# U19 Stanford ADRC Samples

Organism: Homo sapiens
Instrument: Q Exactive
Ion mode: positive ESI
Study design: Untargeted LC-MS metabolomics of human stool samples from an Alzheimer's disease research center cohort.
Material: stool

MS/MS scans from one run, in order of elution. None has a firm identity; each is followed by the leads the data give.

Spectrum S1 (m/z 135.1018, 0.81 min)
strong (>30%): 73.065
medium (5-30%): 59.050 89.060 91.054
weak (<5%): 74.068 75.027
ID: [M+H]+ of C6H14O3; a weak lead is 2-(2-Ethoxyethoxy)ethanol, CCOCCOCCO or something close to it.
Chance of each structure for C6H14O3 [M+H]+: 2-(2-Ethoxyethoxy)ethanol, CCOCCOCCO: 0.47; not listed: 0.53
Annotated peaks: 89.060 C4H9O2+ loss of C2H6O; 73.065 C4H9O+ loss of C2H6O2; 59.050 C3H7O+ loss of C3H8O2

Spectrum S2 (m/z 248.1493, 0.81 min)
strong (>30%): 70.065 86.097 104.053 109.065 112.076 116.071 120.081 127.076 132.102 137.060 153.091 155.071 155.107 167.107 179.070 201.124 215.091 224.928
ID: Ion formula probably C11H22NO5+.
Annotated peaks: 167.107 C10H15O2+ loss of CH7NO3; 155.107 C9H15O2+ loss of C2H7NO3; 155.071 C8H11O3+ loss of C3H11NO2; 153.091 C9H13O2+ loss of C2H9NO3; 137.060 C8H9O2+; 132.102 C6H14NO2+; 127.076 C7H11O2+; 120.081 C8H10N+; 116.071 C5H10NO2+; 112.076 C6H10NO+; 109.065 C7H9O+; 86.097 C5H12N+; 70.065 C4H8N+

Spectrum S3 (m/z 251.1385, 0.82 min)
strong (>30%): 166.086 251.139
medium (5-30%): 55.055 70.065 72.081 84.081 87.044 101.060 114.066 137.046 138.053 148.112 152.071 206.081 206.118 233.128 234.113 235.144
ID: Ion formula probably C13H19N2O3+. This scan alone may not settle the call.
Annotated peaks: 251.139 C13H19N2O3+ (precursor); 234.113 C13H16NO3+ loss of NH3; 233.128 C13H17N2O2+ loss of H2O; 206.118 C12H16NO2+ loss of CH3NO; 206.081 C11H12NO3+ loss of C2H7N; 166.086 C9H12NO2+ loss of C4H7NO; 152.071 C8H10NO2+ loss of C5H9NO; 148.112 C10H14N+; 101.060 C5H9O2+; 87.044 C4H7O2+; 84.081 C5H10N+; 72.081 C4H10N+; 70.065 C4H8N+; 55.055 C4H7+

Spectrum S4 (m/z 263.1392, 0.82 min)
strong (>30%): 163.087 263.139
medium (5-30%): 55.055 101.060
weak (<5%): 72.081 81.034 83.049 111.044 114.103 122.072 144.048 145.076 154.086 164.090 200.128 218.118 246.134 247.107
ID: Ion formula probably C14H19N2O3+.
Annotated peaks: 263.139 C14H19N2O3+ (precursor); 247.107 C13H15N2O3+ loss of CH4; 163.087 C9H11N2O+; 154.086 C8H12NO2+; 145.076 C9H9N2+; 111.044 C6H7O2+; 101.060 C5H9O2+; 83.049 C5H7O+; 81.034 C5H5O+; 55.055 C4H7+

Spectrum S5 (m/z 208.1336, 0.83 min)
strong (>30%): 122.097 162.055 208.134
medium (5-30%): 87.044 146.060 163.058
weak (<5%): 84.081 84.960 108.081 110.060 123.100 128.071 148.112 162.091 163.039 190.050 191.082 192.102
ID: Ion formula C12H18NO2+; adduct and structure open. This scan alone may not settle the call.
Chance of each structure for C12H18NO2 [M]+: 4-(2,4,6-trimethylpyridin-1-ium-1-yl)butanoic acid, Cc1cc(C)[n+](CCCC(=O)O)c(C)c1: 0.19; not listed: 0.81
Annotated peaks: 208.134 C12H18NO2+ (precursor); 192.102 C11H14NO2+ loss of CH4; 148.112 C10H14N+ loss of C2H4O2; 146.060 C9H8NO+ loss of C3H10O; 128.071 C6H10NO2+ loss of C6H8; 122.097 C8H12N+ loss of C4H6O2; 110.060 C6H8NO+ loss of C6H10O; 108.081 C7H10N+; 87.044 C4H7O2+

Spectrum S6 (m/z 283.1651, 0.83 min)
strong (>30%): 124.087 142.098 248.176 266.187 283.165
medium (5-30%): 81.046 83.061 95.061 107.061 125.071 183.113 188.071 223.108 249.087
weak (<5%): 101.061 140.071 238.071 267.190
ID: Ion formula C14H23N2O4+; adduct and structure open. This scan alone may not settle the call.

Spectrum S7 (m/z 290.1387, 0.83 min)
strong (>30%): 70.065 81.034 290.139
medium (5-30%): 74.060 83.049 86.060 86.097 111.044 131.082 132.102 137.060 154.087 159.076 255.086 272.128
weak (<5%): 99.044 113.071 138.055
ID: Ion formula probably C16H20NO4+. This scan alone may not settle the call.
Annotated peaks: 290.139 C16H20NO4+ (precursor); 272.128 C16H18NO3+ loss of H2O; 154.087 C8H12NO2+; 138.055 C7H8NO2+; 137.060 C8H9O2+; 132.102 C6H14NO2+; 111.044 C6H7O2+; 99.044 C5H7O2+; 86.097 C5H12N+; 86.060 C4H8NO+; 83.049 C5H7O+; 81.034 C5H5O+; 74.060 C3H8NO+; 70.065 C4H8N+

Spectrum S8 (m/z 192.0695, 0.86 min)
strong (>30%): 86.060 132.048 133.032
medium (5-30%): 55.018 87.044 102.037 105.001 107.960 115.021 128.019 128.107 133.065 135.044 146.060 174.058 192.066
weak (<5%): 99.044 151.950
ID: Likely 3-(2-acetamidoethylsulfanyl)propanoic acid, CC(=O)NCCSCCC(=O)O (C7H13NO3S, [M+H]+).
Chance of each structure for C7H13NO3S [M+H]+: 3-(2-acetamidoethylsulfanyl)propanoic acid, CC(=O)NCCSCCC(=O)O: 0.71; not listed: 0.29
Annotated peaks: 174.058 C7H12NO2S+ loss of H2O; 133.032 C5H9O2S+ (piece *CCSCCC(=O)O); 132.048 C5H10NOS+ (piece *CSCCNC(C)=O); 128.107 C7H14NO+ loss of O2S; 115.021 C5H7OS+ loss of C2H7NO2; 105.001 C3H5O2S+ loss of C4H9NO; 102.037 C4H8NS+ loss of C3H6O3; 87.044 C4H7O2+; 86.060 C4H8NO+ (piece *CCNC(C)=O); 55.018 C3H3O+

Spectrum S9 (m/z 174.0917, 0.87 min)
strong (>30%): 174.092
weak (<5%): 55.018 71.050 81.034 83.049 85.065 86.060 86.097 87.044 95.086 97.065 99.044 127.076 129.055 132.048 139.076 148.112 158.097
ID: Ion formula probably C11H12NO+. This scan alone may not settle the call.

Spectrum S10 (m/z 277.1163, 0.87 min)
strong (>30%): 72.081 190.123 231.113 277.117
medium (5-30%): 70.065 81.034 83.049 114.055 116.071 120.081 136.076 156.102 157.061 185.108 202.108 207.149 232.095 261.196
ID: Likely formula C12H18N2O4 ([M+Na]+, ion C12H18N2NaO4+). Likely class: Carboxylic acids and derivatives. This scan alone may not settle the call.
Annotated peaks: 277.117 C12H18N2NaO4+ (precursor); 232.095 C11H15NNaO3+ loss of CH3NO; 202.108 C9H16NO4+ loss of C3H2NNa; 190.123 C12H16NO+ loss of H2NNaO3; 185.108 C12H13N2+ loss of H5NaO4; 157.061 C6H9N2O3+; 156.102 C8H14NO2+; 136.076 C8H10NO+; 120.081 C8H10N+; 116.071 C5H10NO2+; 114.055 C5H8NO2+; 83.049 C5H7O+; 81.034 C5H5O+; 72.081 C4H10N+; 70.065 C4H8N+

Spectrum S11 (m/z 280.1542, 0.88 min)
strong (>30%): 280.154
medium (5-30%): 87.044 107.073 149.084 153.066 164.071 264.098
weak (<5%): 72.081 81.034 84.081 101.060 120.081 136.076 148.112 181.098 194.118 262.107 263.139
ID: Ion formula probably C15H22NO4+.
Annotated peaks: 280.154 C15H22NO4+ (precursor); 194.118 C11H16NO2+ loss of C4H6O2; 164.071 C9H10NO2+; 149.084 C9H11NO+•; 148.112 C10H14N+; 136.076 C8H10NO+; 120.081 C8H10N+; 107.073 C7H9N+•; 101.060 C5H9O2+; 87.044 C4H7O2+; 84.081 C5H10N+; 81.034 C5H5O+; 72.081 C4H10N+

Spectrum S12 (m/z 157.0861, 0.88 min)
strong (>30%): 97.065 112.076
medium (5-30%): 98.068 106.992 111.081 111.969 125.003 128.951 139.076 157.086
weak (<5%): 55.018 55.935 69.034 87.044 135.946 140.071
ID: Likely formula C8H12O3 ([M+H]+, ion C8H13O3+).
Annotated peaks: 157.086 C8H13O3+ (precursor); 139.076 C8H11O2+ loss of H2O; 111.081 C7H11O+ loss of CH2O2; 97.065 C6H9O+ loss of C2H4O2

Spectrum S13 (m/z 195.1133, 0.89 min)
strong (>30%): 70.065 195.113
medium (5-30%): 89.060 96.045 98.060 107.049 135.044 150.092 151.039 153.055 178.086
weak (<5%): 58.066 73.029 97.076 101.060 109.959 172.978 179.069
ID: [M+H]+ of C10H14N2O2; a weak lead is O=C1C2CCCN2C(=O)C2CCCN12 or something close to it.
Chance of each structure for C10H14N2O2 [M+H]+: O=C1C2CCCN2C(=O)C2CCCN12: 0.63; 1,7-diazacyclododeca-4,10-diene-2,8-dione, O=C1CC=CCNC(=O)CC=CCN1: 0.04; not listed: 0.33
Annotated peaks: 195.113 C10H15N2O2+ (precursor); 178.086 C10H12NO2+ loss of NH3; 150.092 C9H12NO+ loss of CH3NO; 135.044 C8H7O2+ loss of C2H8N2; 107.049 C7H7O+ loss of C3H8N2O; 101.060 C5H9O2+ loss of C5H6N2; 98.060 C5H8NO+ loss of C5H7NO; 97.076 C5H9N2+ loss of C5H6O2; 96.045 C5H6NO+ loss of C5H9NO; 73.029 C3H5O2+; 70.065 C4H8N+; 58.066 C3H8N+

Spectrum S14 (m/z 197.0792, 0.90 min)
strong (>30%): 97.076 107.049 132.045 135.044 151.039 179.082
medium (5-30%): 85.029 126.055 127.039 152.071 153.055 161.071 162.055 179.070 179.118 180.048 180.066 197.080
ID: Small ions: 153.055 C8H9O3+, 152.071 C8H10NO2+, 127.039 C6H7O3+, 126.055 C6H8NO2+, 107.049 C7H7O+, 85.029 C4H5O2+. No confident formula. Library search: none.

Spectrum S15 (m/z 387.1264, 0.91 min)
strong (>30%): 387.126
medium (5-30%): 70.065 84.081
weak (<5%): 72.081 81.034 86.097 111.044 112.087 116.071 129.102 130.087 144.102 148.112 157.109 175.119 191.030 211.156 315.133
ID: Small ions: 157.109 C6H13N4O+, 148.112 C10H14N+, 144.102 C7H14NO2+, 130.087 C6H12NO2+, 129.102 C6H13N2O+, 116.071 C5H10NO2+, 112.087 C5H10N3+, 111.044 C6H7O2+, 86.097 C5H12N+, 84.081 C5H10N+, 81.034 C5H5O+, 72.081 C4H10N+, 70.065 C4H8N+. Commonly read as 84.081 (lysine or pipecolate immonium), 70.065 (proline immonium), though other structures fit. Ranked ion formulas (unconfirmed): C13H19N6O8+ 0.38. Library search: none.

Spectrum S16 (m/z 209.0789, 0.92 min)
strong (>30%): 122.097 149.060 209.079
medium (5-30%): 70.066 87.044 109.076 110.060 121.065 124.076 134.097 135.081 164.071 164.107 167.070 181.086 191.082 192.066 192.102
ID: Small ions: 135.081 C9H11O+, 87.044 C4H7O2+, 70.066 C4H8N+. Commonly read as 70.066 (proline immonium), though other structures fit. No confident formula. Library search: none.

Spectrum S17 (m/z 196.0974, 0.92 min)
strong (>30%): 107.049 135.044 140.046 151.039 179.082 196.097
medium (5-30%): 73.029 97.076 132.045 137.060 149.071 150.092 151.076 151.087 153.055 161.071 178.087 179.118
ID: Ion formula probably C10H14NO3+.

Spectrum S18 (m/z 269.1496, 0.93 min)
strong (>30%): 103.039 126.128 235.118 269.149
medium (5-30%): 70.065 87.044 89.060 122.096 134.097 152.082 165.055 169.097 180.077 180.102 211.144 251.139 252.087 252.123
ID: Ion formula probably C13H21N2O4+. This scan alone may not settle the call.
Annotated peaks: 269.149 C13H21N2O4+ (precursor); 252.123 C13H18NO4+ loss of NH3; 251.139 C13H19N2O3+ loss of H2O; 211.144 C11H19N2O2+ loss of C2H2O2; 180.102 C10H14NO2+ loss of C3H7NO2; 169.097 C8H13N2O2+; 165.055 C9H9O3+; 134.097 C9H12N+; 126.128 C8H16N+; 122.096 C8H12N+; 103.039 C4H7O3+; 89.060 C4H9O2+; 87.044 C4H7O2+; 70.065 C4H8N+

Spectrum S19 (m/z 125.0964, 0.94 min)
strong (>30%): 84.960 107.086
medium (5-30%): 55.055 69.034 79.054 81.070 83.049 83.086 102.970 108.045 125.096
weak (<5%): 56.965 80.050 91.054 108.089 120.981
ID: Likely formula C8H12O ([M+H]+, ion C8H13O+). Much of the strong signal is not assigned to this ion.

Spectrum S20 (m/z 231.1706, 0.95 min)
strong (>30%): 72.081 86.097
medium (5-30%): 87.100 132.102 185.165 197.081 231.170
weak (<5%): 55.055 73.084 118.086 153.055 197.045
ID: [M+H]+ of C11H22N2O3; a weak lead is ValylIsoleucine, CCC(C)C(NC(=O)C(N)C(C)C)C(=O)O or something close to it. Likely class: Carboxylic acids and derivatives.
Annotated peaks: 231.170 C11H23N2O3+ (precursor); 185.165 C10H21N2O+ loss of CH2O2; 132.102 C6H14NO2+ loss of C5H9NO; 86.097 C5H12N+; 72.081 C4H10N+

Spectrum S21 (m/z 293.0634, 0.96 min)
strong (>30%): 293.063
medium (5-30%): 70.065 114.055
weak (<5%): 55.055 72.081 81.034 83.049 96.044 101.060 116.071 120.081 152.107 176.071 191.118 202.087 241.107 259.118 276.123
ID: Small ions: 116.071 C5H10NO2+, 114.055 C5H8NO2+, 101.060 C5H9O2+, 96.044 C5H6NO+, 83.049 C5H7O+, 81.034 C5H5O+, 72.081 C4H10N+, 70.065 C4H8N+, 55.055 C4H7+. Commonly read as 70.065 (proline immonium), though other structures fit. No confident formula. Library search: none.

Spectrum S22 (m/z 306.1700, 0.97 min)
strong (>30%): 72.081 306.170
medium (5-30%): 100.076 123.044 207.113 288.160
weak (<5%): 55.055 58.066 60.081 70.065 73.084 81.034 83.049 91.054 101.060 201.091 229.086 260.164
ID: Ion formula probably C17H24NO4+.
Annotated peaks: 306.170 C17H24NO4+ (precursor); 288.160 C17H22NO3+ loss of H2O; 260.164 C16H22NO2+ loss of CH2O2; 229.086 C14H13O3+ loss of C3H11NO; 201.091 C13H13O2+; 123.044 C7H7O2+; 101.060 C5H9O2+; 100.076 C5H10NO+; 91.054 C7H7+; 83.049 C5H7O+; 81.034 C5H5O+; 72.081 C4H10N+; 70.065 C4H8N+; 60.081 C3H10N+; 58.066 C3H8N+; 55.055 C4H7+

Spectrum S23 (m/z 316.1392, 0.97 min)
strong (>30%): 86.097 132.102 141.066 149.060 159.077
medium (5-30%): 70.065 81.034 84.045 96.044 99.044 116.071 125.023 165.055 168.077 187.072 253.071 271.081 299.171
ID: Precursor loses C2H7N to 271.081. Small ions: 168.077 C7H10N3O2+, 159.077 C6H11N2O3+, 141.066 C6H9N2O2+, 132.102 C6H14NO2+, 125.023 C6H5O3+, 116.071 C5H10NO2+, 99.044 C5H7O2+, 96.044 C5H6NO+, 86.097 C5H12N+, 84.045 C4H6NO+, 81.034 C5H5O+, 70.065 C4H8N+. Commonly read as 86.097 (leucine or isoleucine immonium), 84.045 (glutamate or glutamine fragment), though other structures fit. No confident formula. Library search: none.

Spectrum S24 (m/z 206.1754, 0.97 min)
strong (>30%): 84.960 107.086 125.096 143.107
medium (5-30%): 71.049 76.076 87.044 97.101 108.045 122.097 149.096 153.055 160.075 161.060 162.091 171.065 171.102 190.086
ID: Ion formula C10H24NO3+; adduct and structure open.

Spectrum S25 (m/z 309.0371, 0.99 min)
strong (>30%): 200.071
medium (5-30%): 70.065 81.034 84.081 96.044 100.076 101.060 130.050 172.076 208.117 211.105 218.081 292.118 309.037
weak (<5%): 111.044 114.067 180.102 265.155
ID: Ion formula C12H14KO7+; adduct and structure open. Another ion of the same compound would help confirm this. Much of the strong signal is not assigned to this ion.
